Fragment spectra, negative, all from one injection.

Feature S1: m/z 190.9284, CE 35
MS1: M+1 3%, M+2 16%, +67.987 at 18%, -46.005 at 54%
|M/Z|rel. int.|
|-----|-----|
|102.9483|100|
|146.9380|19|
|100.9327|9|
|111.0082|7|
Likely inorganic or metal-containing ion. RT 259 s.

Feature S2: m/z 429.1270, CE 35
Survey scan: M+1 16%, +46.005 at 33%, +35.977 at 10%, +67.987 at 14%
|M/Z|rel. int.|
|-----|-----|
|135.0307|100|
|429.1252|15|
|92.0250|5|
[M-H]- of C16H22N4O10; a weak lead is O=c1[nH]cnc2c1ncn2C1OC(CO)C(OC2OC(CO)C(O)C(O)C2O)C1O or something close to it. Class: Purine nucleosides. RT 259 s.
Structure candidates for C16H22N4O10 [M-H]-, most likely first: O=c1[nH]cnc2c1ncn2C1OC(CO)C(OC2OC(CO)C(O)C(O)C2O)C1O (0.14); none of these (0.86)

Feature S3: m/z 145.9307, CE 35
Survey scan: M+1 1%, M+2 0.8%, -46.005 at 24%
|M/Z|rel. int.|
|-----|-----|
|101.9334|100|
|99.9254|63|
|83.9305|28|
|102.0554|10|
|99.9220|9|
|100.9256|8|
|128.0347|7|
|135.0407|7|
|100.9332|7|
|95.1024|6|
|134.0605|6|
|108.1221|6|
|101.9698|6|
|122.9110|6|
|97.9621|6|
Likely inorganic or metal-containing ion. RT 254 s.

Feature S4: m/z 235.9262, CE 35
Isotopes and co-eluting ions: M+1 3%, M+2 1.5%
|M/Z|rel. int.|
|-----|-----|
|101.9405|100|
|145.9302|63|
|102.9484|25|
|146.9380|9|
Likely inorganic or metal-containing ion. RT 258 s.

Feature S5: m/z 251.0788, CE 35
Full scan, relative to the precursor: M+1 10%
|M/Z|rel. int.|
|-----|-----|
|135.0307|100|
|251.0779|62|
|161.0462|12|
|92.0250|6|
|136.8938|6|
[M-H]- of C10H12N4O4, probably Deoxyinosine, O=c1[nH]cnc2c1ncn2C1CC(O)C(CO)O1. RT 255 s.
Structure candidates for C10H12N4O4 [M-H]-, most likely first: Deoxyinosine, O=c1[nH]cnc2c1ncn2C1CC(O)C(CO)O1 (0.76); none of these (0.24)

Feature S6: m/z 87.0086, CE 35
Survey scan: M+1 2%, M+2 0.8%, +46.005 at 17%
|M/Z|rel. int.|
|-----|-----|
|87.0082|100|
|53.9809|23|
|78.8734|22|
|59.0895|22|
Best ion formula, uncertain: C3H3O3-. May be an in-source fragment. RT 256 s.

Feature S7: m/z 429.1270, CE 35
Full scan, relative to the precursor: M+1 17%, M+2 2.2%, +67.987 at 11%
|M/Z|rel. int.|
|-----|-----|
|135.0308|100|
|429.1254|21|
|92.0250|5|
[M-H]- of C16H22N4O10; a weak lead is O=c1[nH]cnc2c1ncn2C1OC(CO)C(OC2OC(CO)C(O)C(O)C2O)C1O or something close to it. RT 251 s.
Structure candidates for C16H22N4O10 [M-H]-, most likely first: O=c1[nH]cnc2c1ncn2C1OC(CO)C(OC2OC(CO)C(O)C(O)C2O)C1O (0.14); none of these (0.86)

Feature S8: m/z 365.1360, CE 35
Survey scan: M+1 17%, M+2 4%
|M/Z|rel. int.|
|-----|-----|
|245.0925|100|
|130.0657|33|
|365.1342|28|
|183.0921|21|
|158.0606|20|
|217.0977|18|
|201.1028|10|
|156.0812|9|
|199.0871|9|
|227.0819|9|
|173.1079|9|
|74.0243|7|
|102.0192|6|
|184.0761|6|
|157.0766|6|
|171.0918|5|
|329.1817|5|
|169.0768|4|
[M-H]- of C17H22N2O7; a weak lead is Tryptophan 2-C-mannoside, NC(Cc1c(C2OC(CO)C(O)C(O)C2O)[nH]c2ccccc12)C(=O)O or something close to it. RT 259 s.
Structure candidates for C17H22N2O7 [M-H]-, most likely first: Tryptophan 2-C-mannoside, NC(Cc1c(C2OC(CO)C(O)C(O)C2O)[nH]c2ccccc12)C(=O)O (0.38); O=C(O)C1Cc2c([nH]c3ccccc23)C(C(O)C(O)C(O)C(O)CO)N1 (0.13); none of these (0.49)

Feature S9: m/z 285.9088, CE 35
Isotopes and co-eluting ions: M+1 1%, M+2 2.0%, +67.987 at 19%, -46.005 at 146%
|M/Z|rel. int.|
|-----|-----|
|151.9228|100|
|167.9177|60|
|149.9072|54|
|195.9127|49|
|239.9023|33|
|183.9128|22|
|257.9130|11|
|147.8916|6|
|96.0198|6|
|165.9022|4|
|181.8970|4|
Likely inorganic or metal-containing ion. RT 256 s.

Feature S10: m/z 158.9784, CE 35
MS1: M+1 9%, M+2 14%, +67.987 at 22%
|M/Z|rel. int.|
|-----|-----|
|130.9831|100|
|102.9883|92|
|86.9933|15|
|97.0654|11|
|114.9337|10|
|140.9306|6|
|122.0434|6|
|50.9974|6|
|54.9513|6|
Reads as magnesium adduct ion (MgC3H3O6-). RT 258 s.

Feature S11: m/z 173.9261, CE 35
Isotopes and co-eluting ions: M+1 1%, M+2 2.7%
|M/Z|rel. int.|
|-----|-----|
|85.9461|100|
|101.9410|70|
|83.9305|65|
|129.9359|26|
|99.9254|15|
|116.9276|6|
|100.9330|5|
Likely inorganic or metal-containing ion. RT 256 s.

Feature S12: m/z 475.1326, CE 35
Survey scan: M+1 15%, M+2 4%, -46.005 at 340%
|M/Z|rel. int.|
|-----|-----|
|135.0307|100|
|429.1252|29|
Mass differences fit CH2O2 to 429.1252. Composition C17H23N4O12-; not identified further. Class: Purine nucleosides. RT 255 s.

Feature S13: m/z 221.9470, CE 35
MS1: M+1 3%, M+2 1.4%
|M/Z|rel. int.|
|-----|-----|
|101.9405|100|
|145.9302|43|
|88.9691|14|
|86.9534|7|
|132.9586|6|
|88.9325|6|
Likely inorganic or metal-containing ion. RT 256 s.

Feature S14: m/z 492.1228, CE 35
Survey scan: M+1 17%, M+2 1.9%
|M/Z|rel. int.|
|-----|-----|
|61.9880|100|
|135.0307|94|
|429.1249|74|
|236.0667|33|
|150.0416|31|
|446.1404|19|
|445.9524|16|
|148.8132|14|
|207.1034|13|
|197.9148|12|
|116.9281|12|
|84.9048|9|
Unknown. RT 256 s.

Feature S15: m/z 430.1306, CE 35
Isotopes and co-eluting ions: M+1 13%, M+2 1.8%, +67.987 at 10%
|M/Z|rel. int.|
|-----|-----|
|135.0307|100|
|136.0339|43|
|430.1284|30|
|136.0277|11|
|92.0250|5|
C16H21N4O10-; most likely C16H22N4O10 as [M-H]-. No structure assigned. What was isolated is the M+1 isotope of that ion. RT 253 s.

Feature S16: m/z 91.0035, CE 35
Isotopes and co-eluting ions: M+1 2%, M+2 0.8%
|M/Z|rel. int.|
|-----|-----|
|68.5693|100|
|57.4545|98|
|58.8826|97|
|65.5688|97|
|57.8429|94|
Likely inorganic or metal-containing ion. A better scan would help confirm this. RT 260 s.

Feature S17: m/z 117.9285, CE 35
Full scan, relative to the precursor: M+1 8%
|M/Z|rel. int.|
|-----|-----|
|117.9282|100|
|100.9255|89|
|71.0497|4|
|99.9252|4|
Likely inorganic or metal-containing ion. A better scan would help confirm this. RT 249 s.

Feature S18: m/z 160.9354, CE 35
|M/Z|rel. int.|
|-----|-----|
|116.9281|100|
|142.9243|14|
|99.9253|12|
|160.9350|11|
Likely inorganic or metal-containing ion. RT 257 s.

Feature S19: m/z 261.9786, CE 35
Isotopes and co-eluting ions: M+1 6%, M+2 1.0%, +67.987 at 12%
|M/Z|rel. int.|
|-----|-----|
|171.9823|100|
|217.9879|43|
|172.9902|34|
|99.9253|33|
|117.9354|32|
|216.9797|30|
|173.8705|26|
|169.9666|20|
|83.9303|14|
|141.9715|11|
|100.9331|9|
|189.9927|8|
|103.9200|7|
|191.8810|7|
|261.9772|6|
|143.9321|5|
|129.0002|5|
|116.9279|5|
Likely inorganic or metal-containing ion. RT 250 s.

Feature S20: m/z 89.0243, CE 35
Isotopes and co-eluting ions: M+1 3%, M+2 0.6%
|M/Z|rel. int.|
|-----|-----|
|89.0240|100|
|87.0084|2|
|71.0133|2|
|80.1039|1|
Mass differences fit H2O to 71.0133. C3H5O3-; most likely C3H6O3 as [M-H]-. No structure assigned. RT 251 s.

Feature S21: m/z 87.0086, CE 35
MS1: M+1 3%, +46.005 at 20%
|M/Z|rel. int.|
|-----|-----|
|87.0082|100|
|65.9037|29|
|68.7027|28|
Best ion formula, uncertain: C3H3O3-. May be an in-source fragment. RT 251 s.

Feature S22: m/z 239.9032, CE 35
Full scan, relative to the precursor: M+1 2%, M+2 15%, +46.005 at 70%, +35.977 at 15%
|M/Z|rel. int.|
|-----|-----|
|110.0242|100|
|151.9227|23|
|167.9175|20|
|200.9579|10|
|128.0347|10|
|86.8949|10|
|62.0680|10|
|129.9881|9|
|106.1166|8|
Unassigned. RT 250 s.

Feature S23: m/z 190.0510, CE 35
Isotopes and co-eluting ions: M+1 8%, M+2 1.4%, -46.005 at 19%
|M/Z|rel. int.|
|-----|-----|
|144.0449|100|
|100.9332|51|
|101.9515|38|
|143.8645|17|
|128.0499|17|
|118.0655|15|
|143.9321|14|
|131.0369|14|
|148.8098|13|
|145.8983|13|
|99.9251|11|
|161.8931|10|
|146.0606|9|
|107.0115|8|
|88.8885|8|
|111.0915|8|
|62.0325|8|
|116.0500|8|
Mass differences fit CH2O2 to 144.0449. Composition C10H8NO3-; not identified further. Some main peaks are unassigned, so the spectrum may be mixed. RT 249 s.

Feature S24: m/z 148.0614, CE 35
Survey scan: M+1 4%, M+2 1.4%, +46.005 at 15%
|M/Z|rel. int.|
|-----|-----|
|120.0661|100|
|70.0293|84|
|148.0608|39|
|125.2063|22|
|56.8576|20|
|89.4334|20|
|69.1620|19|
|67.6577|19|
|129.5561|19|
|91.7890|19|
Mass differences fit CO to 120.0661. Best ion formula, uncertain: C5H10NO4-. RT 252 s.
Structure candidates for C5H11NO4 [M-H]-, most likely first: N-[1,3-dihydroxy-2-(hydroxymethyl)propan-2-yl]formamide, O=CNC(CO)(CO)CO (0.19); N-(2,3,4-trihydroxybutyl)formamide, O=CNCC(O)C(O)CO (0.04); none of these (0.77)

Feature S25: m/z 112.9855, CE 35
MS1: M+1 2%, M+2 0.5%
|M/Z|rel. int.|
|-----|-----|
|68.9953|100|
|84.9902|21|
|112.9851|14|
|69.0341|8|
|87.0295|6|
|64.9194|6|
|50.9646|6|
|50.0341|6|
Mass differences fit CO to 84.9902, CO2 to 68.9953. [M-H]- of C2HF3O2, probably Trifluoroacetic acid, O=C(O)C(F)(F)F. Class: Carboxylic acids and derivatives. RT 255 s.
Structure candidates for C2HF3O2 [M-H]-, most likely first: Trifluoroacetic acid, O=C(O)C(F)(F)F (0.80); none of these (0.20)

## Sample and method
Sample origin: Homo sapiens
Instrument: Thermo Fusion Tribrid Orbitrap
Preparation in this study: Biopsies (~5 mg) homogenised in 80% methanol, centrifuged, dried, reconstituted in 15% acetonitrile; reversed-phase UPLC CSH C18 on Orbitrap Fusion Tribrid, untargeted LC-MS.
Clinical group: non-IBD control
Material: colon biopsy
Treatment: none (non-IBD control)
This injection: factor: Control; sample source: Biopsy
Study: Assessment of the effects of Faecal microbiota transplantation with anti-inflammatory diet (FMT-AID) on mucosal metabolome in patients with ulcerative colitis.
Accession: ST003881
